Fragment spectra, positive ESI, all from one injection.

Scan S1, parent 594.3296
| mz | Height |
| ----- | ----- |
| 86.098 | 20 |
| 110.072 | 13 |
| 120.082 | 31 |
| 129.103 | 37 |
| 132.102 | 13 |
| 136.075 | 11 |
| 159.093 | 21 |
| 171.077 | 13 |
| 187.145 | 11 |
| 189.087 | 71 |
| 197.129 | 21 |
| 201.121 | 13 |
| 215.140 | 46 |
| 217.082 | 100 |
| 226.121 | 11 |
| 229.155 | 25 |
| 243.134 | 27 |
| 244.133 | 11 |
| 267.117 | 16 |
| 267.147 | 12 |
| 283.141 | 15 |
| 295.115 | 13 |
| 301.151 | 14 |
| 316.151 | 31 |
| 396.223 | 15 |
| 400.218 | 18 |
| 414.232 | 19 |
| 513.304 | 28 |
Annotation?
No confident match or formula. Retention time: 3.6 min.

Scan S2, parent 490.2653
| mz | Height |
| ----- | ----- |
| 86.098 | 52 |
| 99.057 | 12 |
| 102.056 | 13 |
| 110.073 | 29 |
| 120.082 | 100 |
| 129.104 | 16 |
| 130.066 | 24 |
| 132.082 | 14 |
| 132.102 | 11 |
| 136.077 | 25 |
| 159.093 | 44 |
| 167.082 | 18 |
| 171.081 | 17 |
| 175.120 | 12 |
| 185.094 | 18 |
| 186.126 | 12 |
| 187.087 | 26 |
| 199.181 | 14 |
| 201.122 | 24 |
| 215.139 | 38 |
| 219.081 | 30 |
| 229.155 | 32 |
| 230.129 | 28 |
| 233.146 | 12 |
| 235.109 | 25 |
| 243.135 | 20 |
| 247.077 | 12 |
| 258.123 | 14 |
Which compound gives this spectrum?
Best ion formula, uncertain: C24H36N5O6+. This scan alone may not settle the call. Confidence 0.63. Retention time: 3.6 min.
Fragment ions: 99.057: C4H7N2O+; 102.056: C4H8NO2+; 130.066: C9H8N+; 132.082: C9H10N+; 132.102: C6H14NO2+; 159.093: C10H11N2+; 167.082: C8H11N2O2+; 171.081: C12H11O+; 175.120: C6H15N4O2+; 185.094: C11H11N3+•; 187.087: C11H11N2O+; 199.181: C11H23N2O+; 219.081: C16H11O+; 229.155: C11H21N2O3+; 230.129: C13H16N3O+; 235.109: C12H15N2O3+; 243.135: C11H19N2O4+; 247.077: C17H11O2+; 258.123: C11H18N2O5+•

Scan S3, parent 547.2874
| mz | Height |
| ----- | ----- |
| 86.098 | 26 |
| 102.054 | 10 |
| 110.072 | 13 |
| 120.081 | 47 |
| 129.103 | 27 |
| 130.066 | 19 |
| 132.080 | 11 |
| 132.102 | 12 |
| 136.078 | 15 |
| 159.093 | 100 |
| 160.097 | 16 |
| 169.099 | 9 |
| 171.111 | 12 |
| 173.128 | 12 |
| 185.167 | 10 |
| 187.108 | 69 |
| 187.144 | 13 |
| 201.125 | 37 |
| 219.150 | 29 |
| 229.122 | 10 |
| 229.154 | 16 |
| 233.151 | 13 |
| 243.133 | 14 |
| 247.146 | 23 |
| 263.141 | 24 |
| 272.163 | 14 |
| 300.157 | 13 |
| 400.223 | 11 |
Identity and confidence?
C26H39N6O7+; most likely C26H38N6O7 as [M+H]+. No structure assigned. Confidence 0.79. Retention time: 3.6 min.
Fragment ions: 110.072: C5H8N3+; 130.066: C9H8N+; 132.080: C9H10N+; 132.102: C6H14NO2+; 159.093: C10H11N2+; 169.099: C8H13N2O2+; 185.167: C10H21N2O+; 187.108: C8H15N2O3+; 201.125: C9H17N2O3+; 219.150: C13H19N2O+; 229.122: C11H13N6+; 243.133: C9H17N5O3+•; 247.146: C14H19N2O2+; 263.141: C14H19N2O3+; 272.163: C12H22N3O4+; 300.157: C13H22N3O5+

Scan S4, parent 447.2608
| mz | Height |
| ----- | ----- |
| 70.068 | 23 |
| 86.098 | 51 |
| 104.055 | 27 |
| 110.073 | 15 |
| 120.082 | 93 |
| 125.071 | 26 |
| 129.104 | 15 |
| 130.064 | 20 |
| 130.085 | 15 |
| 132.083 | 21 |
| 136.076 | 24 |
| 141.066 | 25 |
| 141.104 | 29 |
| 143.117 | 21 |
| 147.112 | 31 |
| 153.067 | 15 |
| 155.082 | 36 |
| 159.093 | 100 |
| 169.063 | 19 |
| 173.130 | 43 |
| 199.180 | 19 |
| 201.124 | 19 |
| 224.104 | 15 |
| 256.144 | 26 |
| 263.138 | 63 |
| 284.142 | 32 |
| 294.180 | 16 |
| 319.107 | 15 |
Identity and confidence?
C23H35N4O5+; most likely C23H34N4O5 as [M+H]+. No structure assigned. Confidence 0.75. Retention time: 3.6 min.
Fragment ions: 86.098: C5H12N+; 125.071: C6H9N2O+; 141.066: C6H9N2O2+; 141.104: C7H13N2O+; 153.067: C7H9N2O2+; 155.082: C7H11N2O2+; 159.093: C10H11N2+; 173.130: C8H17N2O2+; 199.180: C11H23N2O+; 201.124: C9H17N2O3+; 224.104: C10H14N3O3+; 256.144: C12H20N2O4+•; 319.107: C14H15N4O5+
Candidates for C23H34N4O5 [M+H]+, with the chance of each: CC(C)CC(NC(=O)C(C)N)C(=O)N1CCCC1C(=O)NC(Cc1ccccc1)C(=O)O, p=17%; CCC(C)C(NC(=O)C(C)N)C(=O)N1CCCC1C(=O)NC(Cc1ccccc1)C(=O)O (in silico), p=7%; something else, p=76%

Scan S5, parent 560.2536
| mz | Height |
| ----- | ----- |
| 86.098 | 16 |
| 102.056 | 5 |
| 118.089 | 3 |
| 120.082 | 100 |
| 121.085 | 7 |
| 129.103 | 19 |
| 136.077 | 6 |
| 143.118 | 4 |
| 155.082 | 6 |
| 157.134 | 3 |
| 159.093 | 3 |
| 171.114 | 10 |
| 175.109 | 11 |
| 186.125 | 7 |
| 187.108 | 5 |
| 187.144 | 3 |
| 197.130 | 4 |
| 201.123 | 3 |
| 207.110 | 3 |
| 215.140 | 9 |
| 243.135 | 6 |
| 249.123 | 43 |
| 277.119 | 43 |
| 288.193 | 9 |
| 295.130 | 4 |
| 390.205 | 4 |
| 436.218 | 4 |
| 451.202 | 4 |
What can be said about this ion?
Best ion formula, uncertain: C25H39N5NaO6S+. Another ion of the same compound would help confirm this. Confidence 0.52. Retention time: 3.6 min.
Fragment ions: 102.056: C4H8NO2+; 155.082: C7H11N2O2+; 175.109: C7H15N2O3+; 187.108: C8H15N2O3+; 215.140: C10H19N2O3+; 288.193: C13H26N3O4+

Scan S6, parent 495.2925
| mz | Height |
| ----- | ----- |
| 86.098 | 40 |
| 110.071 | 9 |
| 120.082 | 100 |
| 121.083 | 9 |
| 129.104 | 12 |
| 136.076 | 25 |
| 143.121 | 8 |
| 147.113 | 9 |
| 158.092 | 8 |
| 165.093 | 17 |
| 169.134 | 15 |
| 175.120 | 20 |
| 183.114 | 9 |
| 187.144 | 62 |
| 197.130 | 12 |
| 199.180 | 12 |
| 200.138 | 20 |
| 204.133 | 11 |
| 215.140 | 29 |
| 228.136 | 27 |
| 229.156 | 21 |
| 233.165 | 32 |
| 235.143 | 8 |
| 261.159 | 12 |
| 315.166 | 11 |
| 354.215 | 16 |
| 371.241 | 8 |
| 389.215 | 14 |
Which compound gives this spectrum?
By mass alone: 165.093 C10H13O2+, 147.113 C6H15N2O2+, 110.071 C5H8N3+. Retention time: 3.7 min.

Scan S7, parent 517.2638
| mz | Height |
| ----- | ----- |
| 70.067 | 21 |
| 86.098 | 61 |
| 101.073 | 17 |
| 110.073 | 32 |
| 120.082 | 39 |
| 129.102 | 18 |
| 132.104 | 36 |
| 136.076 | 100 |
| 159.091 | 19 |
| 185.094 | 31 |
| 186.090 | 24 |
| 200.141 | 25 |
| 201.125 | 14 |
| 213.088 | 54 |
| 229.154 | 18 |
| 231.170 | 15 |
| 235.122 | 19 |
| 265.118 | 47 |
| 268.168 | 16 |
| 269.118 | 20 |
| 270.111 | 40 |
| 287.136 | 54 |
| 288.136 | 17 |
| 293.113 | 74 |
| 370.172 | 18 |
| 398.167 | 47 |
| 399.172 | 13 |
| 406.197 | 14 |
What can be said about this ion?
By mass alone: 86.098 C5H12N+. Retention time: 3.7 min.

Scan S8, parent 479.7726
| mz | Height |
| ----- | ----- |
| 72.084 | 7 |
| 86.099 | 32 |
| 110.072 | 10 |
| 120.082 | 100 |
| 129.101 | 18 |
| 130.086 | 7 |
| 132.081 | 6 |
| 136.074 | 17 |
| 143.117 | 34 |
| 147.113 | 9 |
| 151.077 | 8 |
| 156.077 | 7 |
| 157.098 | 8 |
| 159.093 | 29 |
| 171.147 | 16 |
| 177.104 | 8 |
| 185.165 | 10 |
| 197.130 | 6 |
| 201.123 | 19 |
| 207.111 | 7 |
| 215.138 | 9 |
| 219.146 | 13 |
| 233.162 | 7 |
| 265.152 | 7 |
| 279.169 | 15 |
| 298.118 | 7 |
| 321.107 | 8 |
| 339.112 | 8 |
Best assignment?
By mass alone: 147.113 C6H15N2O2+, 132.081 C9H10N+. Retention time: 3.7 min.

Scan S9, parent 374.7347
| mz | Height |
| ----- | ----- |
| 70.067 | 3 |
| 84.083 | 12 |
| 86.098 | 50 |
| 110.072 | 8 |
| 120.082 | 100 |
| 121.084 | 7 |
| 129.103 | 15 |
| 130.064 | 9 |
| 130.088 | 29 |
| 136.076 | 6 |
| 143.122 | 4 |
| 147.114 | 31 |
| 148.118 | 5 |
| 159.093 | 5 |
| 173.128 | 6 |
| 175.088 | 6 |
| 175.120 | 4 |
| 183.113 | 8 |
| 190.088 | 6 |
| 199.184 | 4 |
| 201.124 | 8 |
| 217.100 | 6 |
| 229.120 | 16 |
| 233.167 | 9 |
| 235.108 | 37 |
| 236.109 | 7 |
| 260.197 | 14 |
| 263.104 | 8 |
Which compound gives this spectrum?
By mass alone: 130.088 C6H12NO2+. Retention time: 3.8 min.

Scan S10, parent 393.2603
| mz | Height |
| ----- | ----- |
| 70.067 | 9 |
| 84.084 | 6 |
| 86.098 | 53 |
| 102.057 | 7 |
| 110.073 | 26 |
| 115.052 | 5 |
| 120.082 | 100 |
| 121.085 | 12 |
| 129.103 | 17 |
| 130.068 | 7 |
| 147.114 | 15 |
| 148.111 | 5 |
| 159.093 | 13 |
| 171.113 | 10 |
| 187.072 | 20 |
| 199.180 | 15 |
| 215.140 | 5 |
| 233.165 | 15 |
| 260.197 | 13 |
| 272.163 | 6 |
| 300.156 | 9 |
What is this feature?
By mass alone: 86.098 C5H12N+. Retention time: 3.8 min.

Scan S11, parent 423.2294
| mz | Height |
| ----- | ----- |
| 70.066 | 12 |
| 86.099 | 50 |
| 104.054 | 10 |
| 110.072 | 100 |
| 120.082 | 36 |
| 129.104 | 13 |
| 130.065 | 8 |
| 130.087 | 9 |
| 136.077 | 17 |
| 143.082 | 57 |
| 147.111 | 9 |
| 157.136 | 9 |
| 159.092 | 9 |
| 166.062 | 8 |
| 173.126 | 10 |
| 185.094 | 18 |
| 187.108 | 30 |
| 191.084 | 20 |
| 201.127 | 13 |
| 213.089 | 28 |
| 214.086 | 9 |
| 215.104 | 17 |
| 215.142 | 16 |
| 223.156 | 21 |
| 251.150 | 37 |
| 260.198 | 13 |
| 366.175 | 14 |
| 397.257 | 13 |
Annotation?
By mass alone: 159.092 C10H11N2+, 130.087 C6H12NO2+, 130.065 C9H8N+, 70.066 C4H8N+. Retention time: 3.8 min.

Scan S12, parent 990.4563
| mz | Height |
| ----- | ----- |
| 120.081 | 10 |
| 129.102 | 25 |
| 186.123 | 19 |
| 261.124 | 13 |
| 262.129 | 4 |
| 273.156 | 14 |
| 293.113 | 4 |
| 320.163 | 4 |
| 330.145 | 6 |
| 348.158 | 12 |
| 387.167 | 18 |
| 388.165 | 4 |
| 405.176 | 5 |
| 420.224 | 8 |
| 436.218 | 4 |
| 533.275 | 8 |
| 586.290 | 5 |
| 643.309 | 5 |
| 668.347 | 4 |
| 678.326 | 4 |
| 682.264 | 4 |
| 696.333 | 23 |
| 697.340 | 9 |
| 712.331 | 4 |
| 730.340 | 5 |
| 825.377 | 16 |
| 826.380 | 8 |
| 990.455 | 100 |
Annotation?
Best ion formula, uncertain: C48H64N9O14+. Confidence 0.67. Retention time: 3.8 min.
Fragment ions: 261.124: C14H17N2O3+; 273.156: C11H21N4O4+; 990.455: precursor

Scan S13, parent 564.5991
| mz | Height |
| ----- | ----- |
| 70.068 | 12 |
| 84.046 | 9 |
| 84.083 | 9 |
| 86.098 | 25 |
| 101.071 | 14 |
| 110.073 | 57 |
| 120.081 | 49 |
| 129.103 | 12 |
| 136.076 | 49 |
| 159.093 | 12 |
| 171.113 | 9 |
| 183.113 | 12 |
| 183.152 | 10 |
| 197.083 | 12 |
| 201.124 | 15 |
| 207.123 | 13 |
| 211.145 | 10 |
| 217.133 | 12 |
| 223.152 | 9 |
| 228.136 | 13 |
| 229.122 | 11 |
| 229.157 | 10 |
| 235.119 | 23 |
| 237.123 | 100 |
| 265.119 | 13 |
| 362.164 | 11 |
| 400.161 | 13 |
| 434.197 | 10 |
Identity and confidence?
By mass alone: 101.071 C4H9N2O+, 86.098 C5H12N+, 84.046 C4H6NO+. Retention time: 3.8 min.

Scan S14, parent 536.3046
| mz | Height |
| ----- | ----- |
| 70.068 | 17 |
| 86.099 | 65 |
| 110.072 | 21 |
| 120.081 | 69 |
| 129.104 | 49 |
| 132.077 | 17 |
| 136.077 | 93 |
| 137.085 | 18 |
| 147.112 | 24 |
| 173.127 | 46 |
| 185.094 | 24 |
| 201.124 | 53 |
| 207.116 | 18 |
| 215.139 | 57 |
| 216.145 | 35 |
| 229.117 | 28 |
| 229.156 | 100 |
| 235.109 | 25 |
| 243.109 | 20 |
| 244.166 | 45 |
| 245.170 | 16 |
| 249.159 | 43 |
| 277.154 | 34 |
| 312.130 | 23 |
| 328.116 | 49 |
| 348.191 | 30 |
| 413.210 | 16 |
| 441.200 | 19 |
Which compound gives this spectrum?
Not annotated. Retention time: 3.8 min.

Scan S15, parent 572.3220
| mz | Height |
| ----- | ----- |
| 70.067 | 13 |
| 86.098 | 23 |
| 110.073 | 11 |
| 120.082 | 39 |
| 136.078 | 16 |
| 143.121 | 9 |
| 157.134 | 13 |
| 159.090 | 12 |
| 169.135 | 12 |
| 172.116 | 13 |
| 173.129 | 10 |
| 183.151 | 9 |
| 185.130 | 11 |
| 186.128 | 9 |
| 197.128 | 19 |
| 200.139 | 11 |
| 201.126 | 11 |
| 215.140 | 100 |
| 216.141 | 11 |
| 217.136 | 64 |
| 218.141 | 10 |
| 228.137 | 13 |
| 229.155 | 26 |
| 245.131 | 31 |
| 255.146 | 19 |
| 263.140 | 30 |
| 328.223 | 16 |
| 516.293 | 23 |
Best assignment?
By mass alone: 169.135 C9H17N2O+. Retention time: 3.9 min.

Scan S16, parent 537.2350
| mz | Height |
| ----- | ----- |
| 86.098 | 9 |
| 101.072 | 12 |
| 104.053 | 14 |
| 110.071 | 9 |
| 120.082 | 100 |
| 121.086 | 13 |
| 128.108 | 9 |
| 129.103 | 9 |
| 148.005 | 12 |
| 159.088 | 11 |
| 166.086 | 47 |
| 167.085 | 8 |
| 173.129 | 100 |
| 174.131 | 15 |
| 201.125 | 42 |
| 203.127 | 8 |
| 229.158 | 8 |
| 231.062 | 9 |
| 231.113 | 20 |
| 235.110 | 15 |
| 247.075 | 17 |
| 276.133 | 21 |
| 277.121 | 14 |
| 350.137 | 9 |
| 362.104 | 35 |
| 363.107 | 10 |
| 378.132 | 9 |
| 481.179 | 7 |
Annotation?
By mass alone: 128.108 C7H14NO+, 110.071 C5H8N3+, 101.072 C4H9N2O+, 86.098 C5H12N+. Retention time: 3.9 min.

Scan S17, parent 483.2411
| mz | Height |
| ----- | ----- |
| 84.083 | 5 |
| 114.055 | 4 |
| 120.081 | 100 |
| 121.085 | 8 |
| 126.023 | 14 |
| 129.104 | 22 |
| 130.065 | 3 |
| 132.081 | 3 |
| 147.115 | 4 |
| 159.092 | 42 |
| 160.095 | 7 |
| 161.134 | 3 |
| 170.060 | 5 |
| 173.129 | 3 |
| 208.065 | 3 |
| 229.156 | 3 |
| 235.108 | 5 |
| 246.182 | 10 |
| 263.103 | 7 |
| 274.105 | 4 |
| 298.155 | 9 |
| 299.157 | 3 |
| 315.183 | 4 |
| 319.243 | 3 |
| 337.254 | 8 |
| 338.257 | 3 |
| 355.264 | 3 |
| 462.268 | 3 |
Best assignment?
By mass alone: 159.092 C10H11N2+. Retention time: 3.9 min.

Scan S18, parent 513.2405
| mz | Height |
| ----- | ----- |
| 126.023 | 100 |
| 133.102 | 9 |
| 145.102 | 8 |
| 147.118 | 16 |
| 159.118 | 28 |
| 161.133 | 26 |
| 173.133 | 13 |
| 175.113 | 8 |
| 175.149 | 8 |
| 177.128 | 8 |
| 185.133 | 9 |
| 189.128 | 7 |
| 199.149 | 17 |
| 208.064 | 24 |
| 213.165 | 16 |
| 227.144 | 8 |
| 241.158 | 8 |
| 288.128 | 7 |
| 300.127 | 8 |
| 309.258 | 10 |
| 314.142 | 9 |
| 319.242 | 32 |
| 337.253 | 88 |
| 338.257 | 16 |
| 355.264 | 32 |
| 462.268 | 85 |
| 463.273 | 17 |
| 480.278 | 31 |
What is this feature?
By mass alone: 173.133 C13H17+, 161.133 C12H17+, 159.118 C12H15+, 147.118 C11H15+, 145.102 C11H13+, 133.102 C10H13+. Retention time: 3.9 min.

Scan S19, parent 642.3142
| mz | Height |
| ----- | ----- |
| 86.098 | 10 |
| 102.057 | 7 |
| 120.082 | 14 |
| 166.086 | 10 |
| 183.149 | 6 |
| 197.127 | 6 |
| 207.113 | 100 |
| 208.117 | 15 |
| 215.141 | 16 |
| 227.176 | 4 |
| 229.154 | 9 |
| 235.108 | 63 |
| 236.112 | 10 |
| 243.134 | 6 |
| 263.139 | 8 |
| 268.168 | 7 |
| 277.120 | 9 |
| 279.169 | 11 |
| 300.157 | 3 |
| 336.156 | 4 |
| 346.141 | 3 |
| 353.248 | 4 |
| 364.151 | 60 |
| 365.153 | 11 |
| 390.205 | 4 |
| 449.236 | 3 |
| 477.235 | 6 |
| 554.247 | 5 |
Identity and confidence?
C32H44N5O9+; most likely C32H43N5O9 as [M+H]+. No structure assigned. Confidence 0.87. Retention time: 4.1 min.
Fragment ions: 166.086: C9H12NO2+; 207.113: C11H15N2O2+; 215.141: C10H19N2O3+; 227.176: C12H23N2O2+; 235.108: C12H15N2O3+; 243.134: C11H19N2O4+; 268.168: C13H22N3O3+; 277.120: C14H17N2O4+; 353.248: C24H33O2+; 364.151: C17H22N3O6+; 477.235: C23H33N4O7+

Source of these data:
Sample origin: Mus musculus
MS platform: impact
Method: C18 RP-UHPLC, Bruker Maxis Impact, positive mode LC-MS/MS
